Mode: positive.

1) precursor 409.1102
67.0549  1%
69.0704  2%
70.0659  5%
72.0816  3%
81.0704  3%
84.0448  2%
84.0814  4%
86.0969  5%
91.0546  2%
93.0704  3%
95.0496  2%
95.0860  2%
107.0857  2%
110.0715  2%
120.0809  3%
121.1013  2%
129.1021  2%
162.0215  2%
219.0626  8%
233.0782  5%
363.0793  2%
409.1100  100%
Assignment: Precursor loses C6H8O6 to 233.0782. Low-mass fragments fit 129.1021 C6H13N2O+, 121.1013 C9H13+, 120.0809 C8H10N+, 110.0715 C5H8N3+, 107.0857 C8H11+, 95.0860 C7H11+, 95.0496 C6H7O+, 93.0704 C7H9+, 91.0546 C7H7+, 86.0969 C5H12N+, 84.0814 C5H10N+, 84.0448 C4H6NO+, 81.0704 C6H9+, 69.0704 C5H9+. No formula scored well. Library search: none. Collision energy 27.5.

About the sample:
Organism listed for the study: Vachellia farnesiana
MS platform: Q Exactive
Dataset: Reference metabolome of Vachellia farnesiana, several tissues, redundant spectra removed
